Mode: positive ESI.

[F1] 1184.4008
strong (>30%): 587.171 681.212
medium (5-30%): 229.085 [C14H13O3+] 843.267 [C48H43O14+] 493.128 [C30H21O7+] 336.118 465.134 [C29H21O6+] 215.070 [C13H11O3+] 107.049 [C7H7O+] 745.741 336.155 463.117 [C29H19O6+] 749.227 481.126 [C29H21O7+] 575.170 184.775 621.792 85.029 [C4H5O2+]
weak (<5%): 189.099 83.049 [C5H7O+] 145.049 [C6H9O4+] 106.947
Identity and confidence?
The ion is C60H66NO24+. Class: 2-arylbenzofuran flavonoids. RT = 3.0 min

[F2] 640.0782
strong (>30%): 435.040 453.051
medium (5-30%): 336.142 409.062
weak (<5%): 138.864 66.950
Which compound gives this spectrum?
Formula candidates: C18H27NO22P+ (88% of fragment height). RT = 3.0 min

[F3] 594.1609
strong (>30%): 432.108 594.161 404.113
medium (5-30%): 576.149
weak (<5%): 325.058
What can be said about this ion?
Neutral losses: C6H10O5 to 432.108. Formula candidates: C30H28NO12+ (100% of fragment height). The first would be C30H27NO12 as [M+H]+. Under C30H28NO12+: peaks explained: 576.149 C30H26NO11+, 432.108 C24H18NO7+, 404.113 C23H18NO6+. RT = 3.0 min

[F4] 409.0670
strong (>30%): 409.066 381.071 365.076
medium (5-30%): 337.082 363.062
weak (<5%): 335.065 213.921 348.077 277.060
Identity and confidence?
Neutral losses: CO to 381.071, CO2 to 365.076, CH2O2 to 363.062. Formula candidates: C20H13N2O8+ (89% of fragment height); C17H19ClNaO8+ (89% of fragment height); C12H19N4O8P2+ (95% of fragment height). The first would be C20H12N2O8 as [M+H]+. Under C20H13N2O8+: main product ions: 381.071 C19H13N2O7+, 365.076 C19H13N2O6+, 363.062 C19H11N2O6+, 337.082 C18H13N2O5+, 335.065 C18H11N2O5+. RT = 3.1 min

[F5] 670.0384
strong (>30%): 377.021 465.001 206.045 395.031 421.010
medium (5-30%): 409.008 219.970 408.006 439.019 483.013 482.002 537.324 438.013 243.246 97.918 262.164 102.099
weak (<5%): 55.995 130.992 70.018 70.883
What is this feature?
Formula candidates: C21H20NO24+ (77% of fragment height). RT = 3.1 min

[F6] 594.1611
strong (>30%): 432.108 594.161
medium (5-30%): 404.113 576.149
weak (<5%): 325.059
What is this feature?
Neutral losses: C6H10O5 to 432.108. Formula candidates: C30H28NO12+ (100% of fragment height). Under C30H28NO12+: fragment formulas: 576.149 C30H26NO11+, 432.108 C24H18NO7+, 404.113 C23H18NO6+. RT = 3.1 min

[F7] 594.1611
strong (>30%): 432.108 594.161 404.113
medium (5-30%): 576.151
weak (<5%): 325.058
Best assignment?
Neutral losses: C6H10O5 to 432.108. Formula candidates: C30H28NO12+ (100% of fragment height). Under C30H28NO12+: main product ions: 576.151 C30H26NO11+, 432.108 C24H18NO7+, 404.113 C23H18NO6+. RT = 3.1 min

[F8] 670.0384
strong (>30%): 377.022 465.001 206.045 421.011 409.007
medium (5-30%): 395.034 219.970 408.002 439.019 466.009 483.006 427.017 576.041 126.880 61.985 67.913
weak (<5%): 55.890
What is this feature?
Formula candidates: C21H20NO24+ (84% of fragment height). RT = 3.1 min

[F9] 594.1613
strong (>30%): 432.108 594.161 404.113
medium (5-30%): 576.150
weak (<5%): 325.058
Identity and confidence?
Neutral losses: C6H10O5 to 432.108. Formula candidates: C30H28NO12+ (100% of fragment height). Under C30H28NO12+: main product ions: 576.150 C30H26NO11+, 432.108 C24H18NO7+, 404.113 C23H18NO6+. RT = 3.1 min

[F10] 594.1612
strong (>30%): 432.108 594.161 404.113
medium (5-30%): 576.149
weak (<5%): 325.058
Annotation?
Neutral losses: C6H10O5 to 432.108. Formula candidates: C30H28NO12+ (100% of fragment height). Under C30H28NO12+: fragments: 576.149 C30H26NO11+, 432.108 C24H18NO7+, 404.113 C23H18NO6+. RT = 3.1 min

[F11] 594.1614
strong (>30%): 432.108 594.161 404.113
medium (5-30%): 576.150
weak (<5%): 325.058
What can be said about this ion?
Neutral losses: C6H10O5 to 432.108. Formula candidates: C30H28NO12+ (100% of fragment height). Under C30H28NO12+: assigned ions: 576.150 C30H26NO11+, 432.108 C24H18NO7+, 404.113 C23H18NO6+. RT = 3.1 min

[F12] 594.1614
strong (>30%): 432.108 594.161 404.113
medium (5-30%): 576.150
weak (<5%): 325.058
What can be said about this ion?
Neutral losses: C6H10O5 to 432.108. Formula candidates: C30H28NO12+ (100% of fragment height). Under C30H28NO12+: fragment formulas: 576.150 C30H26NO11+, 432.108 C24H18NO7+, 404.113 C23H18NO6+. RT = 3.2 min

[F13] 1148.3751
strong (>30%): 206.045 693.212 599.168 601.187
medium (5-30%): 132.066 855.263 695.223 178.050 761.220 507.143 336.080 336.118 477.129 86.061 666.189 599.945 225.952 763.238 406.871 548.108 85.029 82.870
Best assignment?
By mass alone: 132.066 C5H10NO3+, 86.061 C4H8NO+, 85.029 C4H5O2+. RT = 3.2 min

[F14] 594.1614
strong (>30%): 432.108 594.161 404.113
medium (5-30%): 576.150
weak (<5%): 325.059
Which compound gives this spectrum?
Neutral losses: C6H10O5 to 432.108. Formula candidates: C30H28NO12+ (100% of fragment height). Under C30H28NO12+: fragments: 576.150 C30H26NO11+, 432.108 C24H18NO7+, 404.113 C23H18NO6+. RT = 3.2 min

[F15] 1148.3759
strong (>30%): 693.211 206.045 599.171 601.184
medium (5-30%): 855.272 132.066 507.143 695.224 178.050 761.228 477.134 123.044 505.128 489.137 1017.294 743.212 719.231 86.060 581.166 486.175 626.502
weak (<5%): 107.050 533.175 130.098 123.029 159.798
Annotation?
By mass alone: 132.066 C5H10NO3+, 86.060 C4H8NO+. RT = 3.2 min

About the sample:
Sample origin: Welwitschia mirabilis
MS platform: Orbitrap Fusion
Sample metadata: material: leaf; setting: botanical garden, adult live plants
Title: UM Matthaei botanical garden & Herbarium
